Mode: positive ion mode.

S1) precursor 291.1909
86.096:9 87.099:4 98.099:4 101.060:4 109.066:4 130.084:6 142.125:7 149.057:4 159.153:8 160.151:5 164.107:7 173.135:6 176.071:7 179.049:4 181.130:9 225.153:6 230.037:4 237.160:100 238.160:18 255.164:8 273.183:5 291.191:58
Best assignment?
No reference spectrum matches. Candidate ion formulas, none certain: C13H27N2O5+ (score 0.53, explains 34%). If right, neutral C13H26N2O5, [M+H]+. Under C13H27N2O5+: peaks explained: 237.160 C13H21N2O2+, 164.107 C10H14NO+, 109.066 C7H9O+, 101.060 C5H9O2+, 86.096 C5H12N+. Losses from the precursor: 3 H2O to 237.160. Retention time: 0.5 min.

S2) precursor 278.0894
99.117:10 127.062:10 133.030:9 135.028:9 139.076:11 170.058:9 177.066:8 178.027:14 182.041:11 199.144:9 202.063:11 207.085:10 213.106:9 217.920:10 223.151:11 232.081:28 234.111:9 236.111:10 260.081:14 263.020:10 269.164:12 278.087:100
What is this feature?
Tentative composition C11H12N5O4+. This scan alone may not settle the call. Retention time: 0.6 min.

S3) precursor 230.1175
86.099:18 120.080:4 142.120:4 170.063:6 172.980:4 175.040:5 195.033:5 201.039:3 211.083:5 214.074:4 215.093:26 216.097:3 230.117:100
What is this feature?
Tentative composition C14H16NO2+. Retention time: 1.2 min.

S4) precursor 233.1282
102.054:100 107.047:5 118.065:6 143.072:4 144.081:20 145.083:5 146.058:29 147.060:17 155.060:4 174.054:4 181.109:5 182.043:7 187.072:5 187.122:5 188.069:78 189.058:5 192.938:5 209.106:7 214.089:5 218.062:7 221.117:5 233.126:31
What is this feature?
Composition C13H17N2O2+; not identified further. This scan alone may not settle the call. Retention time: 1.9 min.

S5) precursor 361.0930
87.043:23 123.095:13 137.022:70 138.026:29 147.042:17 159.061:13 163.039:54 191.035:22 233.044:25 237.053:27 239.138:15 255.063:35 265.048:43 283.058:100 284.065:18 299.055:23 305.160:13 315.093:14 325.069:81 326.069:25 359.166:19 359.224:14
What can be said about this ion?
Tentative composition C18H17O8+. Retention time: 2.3 min.

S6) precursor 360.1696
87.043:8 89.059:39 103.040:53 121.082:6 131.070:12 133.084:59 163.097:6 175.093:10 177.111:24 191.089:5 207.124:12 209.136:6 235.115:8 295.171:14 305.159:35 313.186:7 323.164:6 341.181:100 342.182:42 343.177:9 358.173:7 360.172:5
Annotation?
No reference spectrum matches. Formula: undetermined. Fragments with one fitting formula: 131.070 C6H11O3+, 103.040 C4H7O3+, 89.059 C4H9O2+, 87.043 C4H7O2+. Possible markers: 89.059 (polyethylene glycol unit). Retention time: 2.4 min.

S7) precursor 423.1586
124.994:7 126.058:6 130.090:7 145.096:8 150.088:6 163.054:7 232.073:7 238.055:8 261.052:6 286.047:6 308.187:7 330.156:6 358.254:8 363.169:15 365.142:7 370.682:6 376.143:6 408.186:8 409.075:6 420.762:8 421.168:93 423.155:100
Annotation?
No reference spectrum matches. Formula: undetermined. Fragments with one fitting formula: 145.096 C6H13N2O2+. Retention time: 2.5 min.

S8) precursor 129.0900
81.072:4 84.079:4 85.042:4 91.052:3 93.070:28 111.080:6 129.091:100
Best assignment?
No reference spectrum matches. Formula: undetermined. Losses from the precursor: H2O to 111.080. Retention time: 3.4 min.

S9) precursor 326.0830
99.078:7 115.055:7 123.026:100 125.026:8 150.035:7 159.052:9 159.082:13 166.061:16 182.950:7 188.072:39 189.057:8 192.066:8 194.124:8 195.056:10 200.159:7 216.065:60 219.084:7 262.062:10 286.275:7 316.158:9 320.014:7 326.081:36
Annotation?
Tentative composition C18H14ClFN3+. This scan alone may not settle the call. Much of the strong signal is not assigned to this ion. Retention time: 3.9 min.

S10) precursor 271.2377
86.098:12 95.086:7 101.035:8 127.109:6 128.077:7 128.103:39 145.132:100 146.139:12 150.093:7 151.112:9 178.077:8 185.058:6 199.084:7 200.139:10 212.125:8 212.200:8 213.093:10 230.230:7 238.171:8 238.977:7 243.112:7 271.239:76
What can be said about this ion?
Tentative composition C15H31N2O2+. Retention time: 4.1 min.

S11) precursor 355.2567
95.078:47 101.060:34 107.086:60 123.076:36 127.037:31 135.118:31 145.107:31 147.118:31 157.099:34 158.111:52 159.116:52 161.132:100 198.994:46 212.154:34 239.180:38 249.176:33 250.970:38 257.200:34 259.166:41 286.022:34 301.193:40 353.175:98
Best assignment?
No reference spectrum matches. Formula: undetermined. Fragments with one fitting formula: 107.086 C8H11+, 101.060 C5H9O2+. Retention time: 4.6 min.

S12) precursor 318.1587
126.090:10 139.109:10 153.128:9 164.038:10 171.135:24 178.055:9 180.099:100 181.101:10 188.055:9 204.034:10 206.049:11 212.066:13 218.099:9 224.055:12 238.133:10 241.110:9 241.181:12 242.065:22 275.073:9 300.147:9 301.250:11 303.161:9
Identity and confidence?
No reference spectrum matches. Formula: undetermined. Retention time: 4.8 min.

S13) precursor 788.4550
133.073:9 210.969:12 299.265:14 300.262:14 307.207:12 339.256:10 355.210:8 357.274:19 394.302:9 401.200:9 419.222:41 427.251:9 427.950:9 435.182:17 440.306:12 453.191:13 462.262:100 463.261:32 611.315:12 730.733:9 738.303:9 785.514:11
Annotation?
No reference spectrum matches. Formula: undetermined. Retention time: 5.5 min.

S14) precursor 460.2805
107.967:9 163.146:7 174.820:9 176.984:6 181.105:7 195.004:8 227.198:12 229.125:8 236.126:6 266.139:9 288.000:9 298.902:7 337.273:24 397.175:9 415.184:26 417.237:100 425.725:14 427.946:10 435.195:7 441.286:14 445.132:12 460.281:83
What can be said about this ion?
A weak lead: LPE O-16:1, C21H44NO6P, [M+Na]+. (p = 0.58). Retention time: 6.0 min.
Peaks: 460.281 = C21H44NNaO6P+ precursor | 417.237 = C19H39NaO6P+ loss of C2H5N

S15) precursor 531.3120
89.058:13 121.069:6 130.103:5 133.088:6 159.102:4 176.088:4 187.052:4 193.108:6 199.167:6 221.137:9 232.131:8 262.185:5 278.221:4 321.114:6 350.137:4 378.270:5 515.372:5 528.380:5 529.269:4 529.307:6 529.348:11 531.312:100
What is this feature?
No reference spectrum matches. Formula: undetermined. Fragments with one fitting formula: 159.102 C8H15O3+. Retention time: 6.1 min.

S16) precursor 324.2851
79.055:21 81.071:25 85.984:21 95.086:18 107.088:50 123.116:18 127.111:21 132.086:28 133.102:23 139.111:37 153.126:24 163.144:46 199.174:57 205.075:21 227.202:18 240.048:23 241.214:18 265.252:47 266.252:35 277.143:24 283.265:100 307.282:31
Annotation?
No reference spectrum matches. Formula: undetermined. Fragments with one fitting formula: 123.116 C9H15+, 95.086 C7H11+, 79.055 C6H7+. Retention time: 6.5 min.

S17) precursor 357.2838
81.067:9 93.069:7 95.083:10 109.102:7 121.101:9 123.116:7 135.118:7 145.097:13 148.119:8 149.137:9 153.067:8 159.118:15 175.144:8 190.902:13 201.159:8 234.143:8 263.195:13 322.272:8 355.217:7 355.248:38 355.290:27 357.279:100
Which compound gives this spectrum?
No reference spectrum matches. Formula: undetermined. Fragments with one fitting formula: 145.097 C6H13N2O2+, 123.116 C9H15+, 121.101 C9H13+, 109.102 C8H13+, 93.069 C7H9+. Retention time: 9.8 min.

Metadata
Organism: Homo sapiens
MS platform: maXis impact HD
Material: stool (fecal swab)
Method: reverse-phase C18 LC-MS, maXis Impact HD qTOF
Extract: 90% ethanol-water
Project: American Gut Phase 1 - Metabolomics
Tags: human, stool, fecal, metabolome
Accession: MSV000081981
